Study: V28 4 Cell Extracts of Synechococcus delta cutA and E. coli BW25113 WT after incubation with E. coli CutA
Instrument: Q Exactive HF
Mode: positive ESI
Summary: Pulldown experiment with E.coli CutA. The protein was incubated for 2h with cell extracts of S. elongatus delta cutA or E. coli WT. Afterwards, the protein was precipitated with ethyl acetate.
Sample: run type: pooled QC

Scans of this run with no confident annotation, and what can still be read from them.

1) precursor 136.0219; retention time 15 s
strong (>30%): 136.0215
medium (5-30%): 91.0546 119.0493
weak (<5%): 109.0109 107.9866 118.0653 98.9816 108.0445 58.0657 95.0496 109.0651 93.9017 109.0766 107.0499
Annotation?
Tentative composition C7H6NS+.

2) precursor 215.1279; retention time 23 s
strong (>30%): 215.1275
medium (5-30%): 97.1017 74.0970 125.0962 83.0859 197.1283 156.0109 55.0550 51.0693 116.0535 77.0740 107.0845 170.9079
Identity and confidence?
Tentative composition C11H19O4+. This spectrum alone may not be enough to confirm it.

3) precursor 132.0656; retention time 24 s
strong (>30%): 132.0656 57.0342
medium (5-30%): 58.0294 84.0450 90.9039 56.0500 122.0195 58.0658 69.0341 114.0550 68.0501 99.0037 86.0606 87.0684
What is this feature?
C5H10NO3+; most likely C5H9NO3 as [M+H]+. No structure assigned. (p = 0.72).
Assigned peaks: 56.0500 C3H6N+ (loss of C2H4O3) | 57.0342 C3H5O+ (loss of C2H5NO2) | 58.0294 C2H4NO+ (loss of C3H6O2) | 58.0658 C3H8N+ (loss of C2H2O3) | 68.0501 C4H6N+ (loss of CH2O2 + H2O) | 69.0341 C4H5O+ (loss of CH5NO2) | 84.0450 C4H6NO+ (loss of CH4O2) | 86.0606 C4H8NO+ (loss of CH2O2) | 114.0550 C5H8NO2+ (loss of H2O) | 132.0656 C5H10NO3+ (precursor)
Ranked candidates for C5H9NO3 [M+H]+: [2-(hydroxymethyl)-4,5-dihydro-1,3-oxazol-4-yl]methanol, OCC1=NC(CO)CO1 (0.32) | 2-(hydroxymethyl)-3,4-dihydro-2H-pyrrole-3,4-diol, OCC1N=CC(O)C1O (0.06) | [4-(hydroxymethyl)-5H-1,3-oxazol-4-yl]methanol, OCC1(CO)COC=N1 (0.06) | 5-(hydroxymethyl)-4,6-dihydro-1,3-oxazin-5-ol, OCC1(O)CN=COC1 (0.04) | O=CN1CC(O)(CO)C1 (in silico) (0.03) | none of these (0.49)

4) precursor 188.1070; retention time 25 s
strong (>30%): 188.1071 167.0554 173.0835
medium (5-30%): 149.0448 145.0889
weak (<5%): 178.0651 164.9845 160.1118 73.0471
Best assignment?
Likely siloxane background ion. (p = 0.95)

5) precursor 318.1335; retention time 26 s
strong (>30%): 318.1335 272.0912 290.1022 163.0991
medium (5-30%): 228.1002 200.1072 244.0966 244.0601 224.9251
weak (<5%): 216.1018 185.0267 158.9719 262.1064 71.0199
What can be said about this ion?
C17H20NO5+; most likely C17H19NO5 as [M+H]+. No structure assigned. (p = 0.85).
Assigned peaks: 163.0991 C10H13NO+• | 200.1072 C13H14NO+ | 216.1018 C13H14NO2+ | 228.1002 C11H16O5+• | 244.0601 C13H10NO4+ (loss of C4H10O) | 244.0966 C14H14NO3+ (loss of C3H6O2) | 290.1022 C15H16NO5+ (loss of C2H4) | 318.1335 C17H20NO5+ (precursor)

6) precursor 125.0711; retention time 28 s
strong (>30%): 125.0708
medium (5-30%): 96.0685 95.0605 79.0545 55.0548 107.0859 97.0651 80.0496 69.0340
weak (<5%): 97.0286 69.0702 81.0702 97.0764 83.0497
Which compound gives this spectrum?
C6H9N2O+; most likely C6H8N2O as [M+H]+. No structure assigned. (p = 0.85).
Assigned peaks: 55.0548 C4H7+ (loss of C2H2N2O) | 69.0340 C4H5O+ (loss of C2H4N2) | 69.0702 C5H9+ (loss of CN2O) | 80.0496 C5H6N+ (loss of CH3NO) | 83.0497 C5H7O+ (loss of CH2N2) | 95.0605 C5H7N2+ (loss of CH2O) | 97.0764 C5H9N2+ (loss of CO) | 125.0708 C6H9N2O+ (precursor)

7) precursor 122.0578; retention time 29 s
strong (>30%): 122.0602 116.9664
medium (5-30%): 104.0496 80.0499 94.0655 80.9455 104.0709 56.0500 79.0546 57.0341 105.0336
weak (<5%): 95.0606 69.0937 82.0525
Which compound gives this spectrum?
C7H8NO+; most likely C7H7NO as [M+H]+. No structure assigned. (p = 0.87).
Assigned peaks: 56.0500 C3H6N+ (loss of C4H2O) | 57.0341 C3H5O+ (loss of C4H3N) | 79.0546 C6H7+ (loss of HNCO) | 80.0499 C5H6N+ (loss of C2H2O) | 94.0655 C6H8N+ (loss of CO) | 104.0496 C7H6N+ (loss of H2O) | 105.0336 C7H5O+ (loss of NH3) | 122.0602 C7H8NO+ (precursor)
Ranked candidates for C7H7NO [M+H]+: 2-Acetylpyridine, CC(=O)c1ccccn1 (0.35) | none of these (0.65)

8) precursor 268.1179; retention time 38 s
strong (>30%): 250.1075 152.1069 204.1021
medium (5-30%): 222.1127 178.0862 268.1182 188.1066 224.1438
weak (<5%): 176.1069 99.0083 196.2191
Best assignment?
C13H18NO5+; most likely C13H17NO5 as [M+H]+. No structure assigned. (p = 0.89).
Assigned peaks: 152.1069 C9H14NO+ | 176.1069 C11H14NO+ (loss of C2H4O4) | 178.0862 C10H12NO2+ (loss of C3H6O3) | 188.1066 C12H14NO+ (loss of CH4O4) | 204.1021 C12H14NO2+ (loss of CH2O2 + H2O) | 222.1127 C12H16NO3+ (loss of CH2O2) | 250.1075 C13H16NO4+ (loss of H2O) | 268.1182 C13H18NO5+ (precursor)

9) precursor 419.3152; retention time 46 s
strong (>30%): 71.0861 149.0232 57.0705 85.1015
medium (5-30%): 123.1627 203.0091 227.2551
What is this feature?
C26H43O4+; most likely C26H42O4 as [M+H]+. No structure assigned. Class: Benzene and substituted derivatives. (p = 0.97).
Assigned peaks: 57.0705 C4H9+ | 71.0861 C5H11+ | 85.1015 C6H13+ | 149.0232 C8H5O3+
Ranked candidates for C26H42O4 [M+H]+: Diisononyl phthalate, CC(C)CCCCCCOC(=O)c1ccccc1C(=O)OCCCCCCC(C)C (0.30) | Bis(3,5,5-trimethylhexyl) phthalate, CC(CCOC(=O)c1ccccc1C(=O)OCCC(C)CC(C)(C)C)CC(C)(C)C (0.05) | bis(2,4-dimethylheptyl) benzene-1,2-dicarboxylate, CCCC(C)CC(C)COC(=O)c1ccccc1C(=O)OCC(C)CC(C)CCC (0.03) | none of these (0.62)

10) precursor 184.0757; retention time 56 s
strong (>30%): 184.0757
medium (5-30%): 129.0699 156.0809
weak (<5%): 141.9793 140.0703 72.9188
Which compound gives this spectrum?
Composition C12H10NO+; not identified further. (p = 0.98).
Assigned peaks: 129.0699 C10H9+ (loss of C2HNO) | 156.0809 C11H10N+ (loss of CO) | 184.0757 C12H10NO+ (precursor)
Ranked candidates for C12H11NO2 [M+H-H2O]+: 1-prop-2-enylindole-3-carboxylic acid, C=CCn1cc(C(=O)O)c2ccccc21 (0.28) | none of these (0.72)

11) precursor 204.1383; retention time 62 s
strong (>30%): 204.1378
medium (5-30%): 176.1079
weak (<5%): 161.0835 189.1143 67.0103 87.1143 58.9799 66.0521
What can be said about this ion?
C13H18NO+; most likely C13H17NO as [M+H]+. No structure assigned. A better scan would help confirm this. (p = 0.84).
Assigned peaks: 161.0835 C10H11NO+• | 176.1079 C11H14NO+ (loss of C2H4) | 189.1143 C12H15NO+• | 204.1378 C13H18NO+ (precursor)

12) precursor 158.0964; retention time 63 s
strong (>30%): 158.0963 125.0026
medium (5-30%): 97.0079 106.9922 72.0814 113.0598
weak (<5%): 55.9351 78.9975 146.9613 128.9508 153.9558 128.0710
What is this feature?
No confident formula. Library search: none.

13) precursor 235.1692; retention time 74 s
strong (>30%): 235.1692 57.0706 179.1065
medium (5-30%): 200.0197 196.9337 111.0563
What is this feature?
[M+H]+ of C15H22O2; a weak lead is 3,5-Ditert-butyl-4-hydroxybenzaldehyde, CC(C)(C)c1cc(C=O)cc(C(C)(C)C)c1O or something close to it. (p = 0.52).
Assigned peaks: 57.0706 C4H9+ | 179.1065 C11H15O2+ (loss of C4H8) | 235.1692 C15H23O2+ (precursor)
Ranked candidates for C15H22O2 [M+H]+: 3,5-Ditert-butyl-4-hydroxybenzaldehyde, CC(C)(C)c1cc(C=O)cc(C(C)(C)C)c1O (0.41) | 3,5-Di-tert-butylsalicylaldehyde, CC(C)(C)c1cc(C=O)c(O)c(C(C)(C)C)c1 (0.09) | none of these (0.50)

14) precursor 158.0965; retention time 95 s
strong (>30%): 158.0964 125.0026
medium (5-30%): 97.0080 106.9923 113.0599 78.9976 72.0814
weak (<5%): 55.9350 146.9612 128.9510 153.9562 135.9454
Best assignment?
No confident formula. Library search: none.

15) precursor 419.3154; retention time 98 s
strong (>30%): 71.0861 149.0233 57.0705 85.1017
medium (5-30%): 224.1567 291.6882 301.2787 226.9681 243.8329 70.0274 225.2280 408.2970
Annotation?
C26H43O4+; most likely C26H42O4 as [M+H]+. No structure assigned. Class: Benzene and substituted derivatives. (p = 0.96).
Assigned peaks: 57.0705 C4H9+ | 71.0861 C5H11+ | 85.1017 C6H13+ | 149.0233 C8H5O3+
Ranked candidates for C26H42O4 [M+H]+: Diisononyl phthalate, CC(C)CCCCCCOC(=O)c1ccccc1C(=O)OCCCCCCC(C)C (0.30) | Bis(3,5,5-trimethylhexyl) phthalate, CC(CCOC(=O)c1ccccc1C(=O)OCCC(C)CC(C)(C)C)CC(C)(C)C (0.05) | bis(2,4-dimethylheptyl) benzene-1,2-dicarboxylate, CCCC(C)CC(C)COC(=O)c1ccccc1C(=O)OCC(C)CC(C)CCC (0.03) | none of these (0.62)

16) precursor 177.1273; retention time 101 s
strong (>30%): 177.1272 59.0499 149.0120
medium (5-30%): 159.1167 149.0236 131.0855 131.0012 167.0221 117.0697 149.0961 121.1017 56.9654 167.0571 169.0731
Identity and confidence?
Tentative composition C12H17O+. This spectrum alone may not be enough to confirm it. (p = 0.84).
Assigned peaks: 59.0499 C3H7O+ | 117.0697 C9H9+ (loss of C3H8O) | 121.1017 C9H13+ (loss of C3H4O) | 131.0855 C10H11+ (loss of C2H6O) | 149.0961 C10H13O+ (loss of C2H4) | 159.1167 C12H15+ (loss of H2O) | 177.1272 C12H17O+ (precursor)

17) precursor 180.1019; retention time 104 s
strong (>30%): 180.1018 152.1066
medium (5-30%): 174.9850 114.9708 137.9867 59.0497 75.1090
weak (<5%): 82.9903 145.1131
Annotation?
Tentative composition C10H14NO2+. This spectrum alone may not be enough to confirm it.

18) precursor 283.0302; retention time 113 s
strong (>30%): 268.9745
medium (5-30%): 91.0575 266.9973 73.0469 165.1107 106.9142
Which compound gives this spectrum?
Likely inorganic or metal-containing ion. (p = 0.80)

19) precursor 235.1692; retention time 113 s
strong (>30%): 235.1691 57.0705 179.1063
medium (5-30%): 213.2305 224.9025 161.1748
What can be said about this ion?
[M+H]+ of C15H22O2; a weak lead is 3,5-Ditert-butyl-4-hydroxybenzaldehyde, CC(C)(C)c1cc(C=O)cc(C(C)(C)C)c1O or something close to it. (p = 0.52).
Assigned peaks: 57.0705 C4H9+ | 179.1063 C11H15O2+ (loss of C4H8) | 235.1691 C15H23O2+ (precursor)
Ranked candidates for C15H22O2 [M+H]+: 3,5-Ditert-butyl-4-hydroxybenzaldehyde, CC(C)(C)c1cc(C=O)cc(C(C)(C)C)c1O (0.41) | 3,5-Di-tert-butylsalicylaldehyde, CC(C)(C)c1cc(C=O)c(O)c(C(C)(C)C)c1 (0.08) | none of these (0.51)

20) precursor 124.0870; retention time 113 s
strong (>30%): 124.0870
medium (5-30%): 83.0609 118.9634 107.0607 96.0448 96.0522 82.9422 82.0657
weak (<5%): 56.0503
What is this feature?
Composition C6H10N3+; not identified further.

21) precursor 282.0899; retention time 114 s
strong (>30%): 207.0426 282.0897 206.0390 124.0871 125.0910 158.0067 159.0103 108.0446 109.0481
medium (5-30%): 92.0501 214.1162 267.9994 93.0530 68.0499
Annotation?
Fragments with one fitting formula: 124.0871 C6H10N3+, 108.0446 C6H6NO+, 92.0501 C6H6N+, 68.0499 C4H6N+. No confident formula. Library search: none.

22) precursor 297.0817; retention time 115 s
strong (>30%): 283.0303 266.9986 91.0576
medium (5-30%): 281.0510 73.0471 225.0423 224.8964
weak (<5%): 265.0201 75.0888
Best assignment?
Likely iron adduct ion: FeC10H25O4S+. (p = 0.68)

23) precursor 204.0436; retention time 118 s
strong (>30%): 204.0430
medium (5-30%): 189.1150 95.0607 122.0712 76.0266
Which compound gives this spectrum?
Composition C6H10N3O3S+; not identified further. This ion alone may not settle the call. (p = 0.96).
Assigned peaks: 95.0607 C5H7N2+ | 122.0712 C6H8N3+ (loss of H2O3S) | 204.0430 C6H10N3O3S+ (precursor)

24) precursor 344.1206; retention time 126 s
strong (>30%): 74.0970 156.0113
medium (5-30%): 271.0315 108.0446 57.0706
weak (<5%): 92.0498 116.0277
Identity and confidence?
Fragments with one fitting formula: 108.0446 C6H6NO+, 74.0970 C4H12N+. No confident formula. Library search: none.

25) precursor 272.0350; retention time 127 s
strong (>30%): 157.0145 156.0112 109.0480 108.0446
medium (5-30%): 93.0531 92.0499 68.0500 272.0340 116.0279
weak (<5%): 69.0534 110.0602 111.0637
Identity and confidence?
Tentative composition C12H11NNaO3S+. (p = 0.69).
Assigned peaks: 68.0500 C4H6N+ | 92.0499 C6H6N+ | 108.0446 C6H6NO+ | 156.0112 C6H6NO2S+ | 157.0145 C7H4NNaO2+• | 272.0340 C12H11NNaO3S+ (precursor)
Ranked candidates for C12H11NO3S [M+Na]+: phenyl 4-aminobenzenesulfonate, Nc1ccc(S(=O)(=O)Oc2ccccc2)cc1 (0.42) | none of these (0.58)

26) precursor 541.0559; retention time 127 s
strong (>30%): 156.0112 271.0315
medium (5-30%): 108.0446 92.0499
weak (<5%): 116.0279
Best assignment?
Fragments with one fitting formula: 108.0446 C6H6NO+, 92.0499 C6H6N+. No confident formula. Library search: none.

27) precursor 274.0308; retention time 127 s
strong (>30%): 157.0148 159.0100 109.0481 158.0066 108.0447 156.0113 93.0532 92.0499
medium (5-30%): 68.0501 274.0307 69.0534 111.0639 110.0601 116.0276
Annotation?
Fragments with one fitting formula: 108.0447 C6H6NO+, 92.0499 C6H6N+, 68.0501 C4H6N+. No confident formula. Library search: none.

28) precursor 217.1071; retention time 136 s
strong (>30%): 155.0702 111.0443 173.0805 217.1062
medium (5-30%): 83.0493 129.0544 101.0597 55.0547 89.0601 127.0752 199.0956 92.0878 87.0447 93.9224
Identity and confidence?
[M+H]+ of C10H16O5; best candidate, uncertain: Lactone G (AA-DEG), O=C1CCCCC(=O)OCCOCCO1. (p = 0.61).
Assigned peaks: 55.0547 C4H7+ | 83.0493 C5H7O+ | 87.0447 C4H7O2+ | 89.0601 C4H9O2+ | 101.0597 C5H9O2+ | 111.0443 C6H7O2+ | 127.0752 C7H11O2+ (loss of C3H6O3) | 129.0544 C6H9O3+ (loss of C4H8O2) | 155.0702 C8H11O3+ (loss of C2H6O2) | 173.0805 C8H13O4+ (loss of C2H4O) | 217.1062 C10H17O5+ (precursor)
Ranked candidates for C10H16O5 [M+H]+: Lactone G (AA-DEG), O=C1CCCCC(=O)OCCOCCO1 (0.61) | none of these (0.39)

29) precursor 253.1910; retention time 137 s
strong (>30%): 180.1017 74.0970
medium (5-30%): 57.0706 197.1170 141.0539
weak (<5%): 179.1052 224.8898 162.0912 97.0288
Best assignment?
Tentative composition C14H25N2O2+. (p = 0.66).
Assigned peaks: 57.0706 C4H9+ | 74.0970 C4H12N+ | 180.1017 C10H14NO2+ (loss of C4H11N)
